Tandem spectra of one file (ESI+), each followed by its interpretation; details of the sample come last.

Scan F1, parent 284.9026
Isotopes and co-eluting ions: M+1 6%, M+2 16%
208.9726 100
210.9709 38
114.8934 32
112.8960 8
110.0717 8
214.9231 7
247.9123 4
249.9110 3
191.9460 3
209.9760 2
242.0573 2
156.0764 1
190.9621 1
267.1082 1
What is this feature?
Reads as inorganic or metal-containing ion. Confidence 0.80. RT 76 s. Collision energy 40.

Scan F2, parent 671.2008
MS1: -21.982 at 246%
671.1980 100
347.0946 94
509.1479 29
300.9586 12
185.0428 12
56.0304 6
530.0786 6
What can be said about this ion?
Mass differences fit C6H10O5 to 509.1479, C12H20O10 to 347.0946. RT 90 s. Collision energy 40.

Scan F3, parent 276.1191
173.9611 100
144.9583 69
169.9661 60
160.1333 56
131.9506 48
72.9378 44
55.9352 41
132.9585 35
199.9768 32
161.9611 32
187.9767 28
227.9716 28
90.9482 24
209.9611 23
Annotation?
Reads as inorganic or metal-containing ion. Confidence 0.80. The spectrum may be mixed. RT 90 s. Collision energy 40.

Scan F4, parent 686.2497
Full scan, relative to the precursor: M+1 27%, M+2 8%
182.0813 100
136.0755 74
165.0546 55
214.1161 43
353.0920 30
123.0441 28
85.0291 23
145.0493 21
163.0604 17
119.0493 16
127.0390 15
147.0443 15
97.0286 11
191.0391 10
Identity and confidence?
Fragments with one fitting formula: 127.0390 C6H7O3+, 123.0441 C7H7O2+, 97.0286 C5H5O2+, 85.0291 C4H5O2+. RT 90 s. Collision energy 40.

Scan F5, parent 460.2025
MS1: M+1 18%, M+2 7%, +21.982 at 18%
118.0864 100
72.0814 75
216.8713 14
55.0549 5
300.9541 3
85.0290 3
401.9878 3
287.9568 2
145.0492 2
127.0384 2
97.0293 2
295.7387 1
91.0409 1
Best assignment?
Formula candidates: C17H34NO13+, score 0.72; C30H26N3O2+, score 0.10. Fragments with one fitting formula: 118.0864 C5H12NO2+, 72.0814 C4H10N+, 55.0549 C4H7+. RT 107 s. Collision energy 40.

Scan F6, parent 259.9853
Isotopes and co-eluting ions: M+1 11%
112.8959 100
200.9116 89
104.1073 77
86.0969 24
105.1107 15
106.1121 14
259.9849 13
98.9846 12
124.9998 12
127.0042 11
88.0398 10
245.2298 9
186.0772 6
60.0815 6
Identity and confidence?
Mass differences fit C3H9N to 200.9116. RT 77 s. Collision energy 40.

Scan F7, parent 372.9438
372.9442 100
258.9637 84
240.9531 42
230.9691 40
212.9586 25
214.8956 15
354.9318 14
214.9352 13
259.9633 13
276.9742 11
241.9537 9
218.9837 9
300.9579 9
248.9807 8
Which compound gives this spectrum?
Reads as inorganic or metal-containing ion. Confidence 0.80. RT 70 s. Collision energy 40.

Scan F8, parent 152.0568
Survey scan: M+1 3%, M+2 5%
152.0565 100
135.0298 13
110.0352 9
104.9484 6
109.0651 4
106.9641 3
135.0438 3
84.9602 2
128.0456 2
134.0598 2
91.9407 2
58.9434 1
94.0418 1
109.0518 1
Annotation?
Composition C5H6N5O+; not identified further. RT 106 s. Collision energy 40.

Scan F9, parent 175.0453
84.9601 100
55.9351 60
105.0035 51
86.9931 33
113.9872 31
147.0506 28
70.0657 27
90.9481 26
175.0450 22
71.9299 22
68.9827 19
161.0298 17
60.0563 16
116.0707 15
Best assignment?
Not annotated. The spectrum may be mixed. RT 71 s. Collision energy 40.

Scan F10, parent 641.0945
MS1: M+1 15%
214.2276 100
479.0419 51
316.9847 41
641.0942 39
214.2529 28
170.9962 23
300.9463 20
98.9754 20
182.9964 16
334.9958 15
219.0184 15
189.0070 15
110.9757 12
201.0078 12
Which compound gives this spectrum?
Mass differences fit C6H10O5 to 479.0419. RT 99 s. Collision energy 40.

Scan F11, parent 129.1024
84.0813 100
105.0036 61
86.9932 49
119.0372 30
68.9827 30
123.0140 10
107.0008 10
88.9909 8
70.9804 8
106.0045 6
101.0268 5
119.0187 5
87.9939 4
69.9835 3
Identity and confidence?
Composition C6H13N2O+; not identified further. Another ion of the same compound would help confirm this. Some main peaks are unassigned, so the spectrum may be mixed. The spectrum may be mixed. RT 71 s. Collision energy 40.

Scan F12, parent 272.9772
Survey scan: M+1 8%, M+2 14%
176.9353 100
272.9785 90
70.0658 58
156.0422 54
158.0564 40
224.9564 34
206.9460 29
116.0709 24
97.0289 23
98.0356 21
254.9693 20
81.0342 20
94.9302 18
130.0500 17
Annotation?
Fragments with one fitting formula: 70.0658 C4H8N+. Commonly read as 70.0658 (proline immonium), though other structures fit. RT 79 s. Collision energy 40.

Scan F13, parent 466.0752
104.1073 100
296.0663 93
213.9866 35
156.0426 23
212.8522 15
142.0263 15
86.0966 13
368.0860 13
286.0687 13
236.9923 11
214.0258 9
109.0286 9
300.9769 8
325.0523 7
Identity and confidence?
Fragments with one fitting formula: 109.0286 C6H5O2+, 104.1073 C5H14NO+, 86.0966 C5H12N+. Commonly read as 104.1073 (choline), though other structures fit. RT 80 s. Collision energy 40.

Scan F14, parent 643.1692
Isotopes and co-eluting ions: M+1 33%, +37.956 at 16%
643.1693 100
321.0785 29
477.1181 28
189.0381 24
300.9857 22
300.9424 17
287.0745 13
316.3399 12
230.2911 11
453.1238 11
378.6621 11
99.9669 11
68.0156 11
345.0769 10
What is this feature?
Ion formula probably C22H36NaO20+. RT 108 s. Collision energy 40.

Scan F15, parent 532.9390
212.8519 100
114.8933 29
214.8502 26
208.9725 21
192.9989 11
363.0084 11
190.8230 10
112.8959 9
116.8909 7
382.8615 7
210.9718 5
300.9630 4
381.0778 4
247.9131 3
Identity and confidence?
Reads as inorganic or metal-containing ion. Confidence 0.65. The spectrum may be mixed. RT 77 s. Collision energy 40.

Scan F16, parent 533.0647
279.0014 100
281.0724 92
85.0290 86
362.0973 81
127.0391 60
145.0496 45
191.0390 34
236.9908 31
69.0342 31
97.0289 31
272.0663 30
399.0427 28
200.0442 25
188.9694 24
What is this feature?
Fragments with one fitting formula: 127.0391 C6H7O3+, 97.0289 C5H5O2+, 85.0290 C4H5O2+, 69.0342 C4H5O+. The spectrum may be mixed. RT 92 s. Collision energy 40.

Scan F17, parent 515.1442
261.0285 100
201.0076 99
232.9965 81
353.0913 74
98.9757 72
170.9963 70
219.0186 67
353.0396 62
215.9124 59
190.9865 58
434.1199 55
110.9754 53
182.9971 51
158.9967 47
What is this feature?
Formula candidates: C20H27N4O10S+, score 0.18. Mass differences fit C6H10O5 to 353.0913. The spectrum may be mixed. RT 102 s. Collision energy 40.

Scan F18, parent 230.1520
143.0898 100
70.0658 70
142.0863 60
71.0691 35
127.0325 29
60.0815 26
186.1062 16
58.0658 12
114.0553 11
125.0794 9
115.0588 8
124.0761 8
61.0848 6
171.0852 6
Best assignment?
Fragments with one fitting formula: 142.0863 C7H12NO2+, 124.0761 C7H10NO+, 114.0553 C5H8NO2+, 70.0658 C4H8N+, 60.0815 C3H10N+, 58.0658 C3H8N+. Commonly read as 70.0658 (proline immonium), though other structures fit. The spectrum may be mixed. RT 90 s. Collision energy 40.

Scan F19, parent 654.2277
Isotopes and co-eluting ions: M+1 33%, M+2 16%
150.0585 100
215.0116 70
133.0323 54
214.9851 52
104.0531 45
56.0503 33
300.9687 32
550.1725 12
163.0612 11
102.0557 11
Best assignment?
Fragments with one fitting formula: 102.0557 C4H8NO2+, 56.0503 C3H6N+. RT 92 s. Collision energy 40.

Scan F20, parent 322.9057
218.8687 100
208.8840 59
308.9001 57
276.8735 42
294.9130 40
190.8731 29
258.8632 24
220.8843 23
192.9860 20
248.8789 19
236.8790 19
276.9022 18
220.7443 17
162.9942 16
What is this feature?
Reads as inorganic or metal-containing ion. Confidence 0.65. The spectrum may be mixed. RT 71 s. Collision energy 40.

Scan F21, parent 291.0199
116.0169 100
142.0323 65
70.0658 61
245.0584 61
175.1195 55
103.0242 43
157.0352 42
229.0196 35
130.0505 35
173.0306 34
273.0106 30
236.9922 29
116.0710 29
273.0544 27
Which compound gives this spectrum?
Formula candidates: C10H12ClN2O4S+, score 0.33. Mass differences fit H2O to 273.0106. Fragments with one fitting formula: 70.0658 C4H8N+. Commonly read as 70.0658 (proline immonium), though other structures fit. The spectrum may be mixed. RT 103 s. Collision energy 40.

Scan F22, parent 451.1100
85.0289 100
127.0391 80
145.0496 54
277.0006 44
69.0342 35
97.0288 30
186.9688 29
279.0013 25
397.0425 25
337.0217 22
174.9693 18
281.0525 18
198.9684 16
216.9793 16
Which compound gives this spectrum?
Fragments with one fitting formula: 127.0391 C6H7O3+, 97.0288 C5H5O2+, 85.0289 C4H5O2+, 69.0342 C4H5O+. RT 90 s. Collision energy 40.

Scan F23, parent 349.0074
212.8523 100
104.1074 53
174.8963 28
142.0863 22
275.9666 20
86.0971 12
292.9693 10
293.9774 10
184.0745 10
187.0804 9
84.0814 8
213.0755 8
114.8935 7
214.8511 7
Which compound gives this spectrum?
Fragments with one fitting formula: 104.1074 C5H14NO+, 86.0971 C5H12N+, 84.0814 C5H10N+. Commonly read as 104.1074 (choline), though other structures fit. The spectrum may be mixed. RT 78 s. Collision energy 40.

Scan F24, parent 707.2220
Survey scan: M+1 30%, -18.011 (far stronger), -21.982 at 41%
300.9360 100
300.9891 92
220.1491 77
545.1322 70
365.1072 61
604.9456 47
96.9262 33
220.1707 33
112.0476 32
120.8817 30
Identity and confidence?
Ion formula probably C24H44NaO22+. Another ion of the same compound would help confirm this. RT 91 s. Collision energy 40.

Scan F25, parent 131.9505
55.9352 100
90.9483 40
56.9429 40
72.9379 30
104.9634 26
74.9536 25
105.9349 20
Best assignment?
Reads as inorganic or metal-containing ion. Confidence 0.80. The spectrum may be mixed. RT 72 s. Collision energy 40.

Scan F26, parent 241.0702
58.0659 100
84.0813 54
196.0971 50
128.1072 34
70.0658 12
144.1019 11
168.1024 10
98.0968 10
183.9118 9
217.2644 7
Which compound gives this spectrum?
Fragments with one fitting formula: 70.0658 C4H8N+, 58.0659 C3H8N+. The spectrum may be mixed. RT 111 s. Collision energy 40.

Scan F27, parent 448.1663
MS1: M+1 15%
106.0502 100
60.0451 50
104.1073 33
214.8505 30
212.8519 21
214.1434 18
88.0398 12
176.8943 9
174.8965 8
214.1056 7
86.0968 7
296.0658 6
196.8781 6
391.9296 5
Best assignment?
Fragments with one fitting formula: 106.0502 C3H8NO3+, 104.1073 C5H14NO+, 88.0398 C3H6NO2+, 86.0968 C5H12N+, 60.0451 C2H6NO+. Commonly read as 104.1073 (choline), though other structures fit. RT 78 s. Collision energy 40.

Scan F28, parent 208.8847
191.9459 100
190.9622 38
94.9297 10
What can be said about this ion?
Reads as inorganic or metal-containing ion. Confidence 0.80. RT 76 s. Collision energy 40.

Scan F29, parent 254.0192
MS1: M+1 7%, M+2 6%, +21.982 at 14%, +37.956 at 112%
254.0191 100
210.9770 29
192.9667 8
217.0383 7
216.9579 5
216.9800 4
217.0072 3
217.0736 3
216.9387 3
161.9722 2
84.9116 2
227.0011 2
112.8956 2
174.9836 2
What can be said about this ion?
Reads as inorganic or metal-containing ion. Confidence 0.65. RT 78 s. Collision energy 40.

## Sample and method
Species: Triticum aestivum
Mass spectrometer: Thermo Q Exactive HF-X Orbitrap
This injection: strain: Zhoumai 22; method: positive polarity, C18; material: grain; extract: 80% methanol; chromatography: Reversed phase; Thermo Hypersil GOLD C18 (100 x 2.1mm, 1.9um); sample source: wheat grains
Study: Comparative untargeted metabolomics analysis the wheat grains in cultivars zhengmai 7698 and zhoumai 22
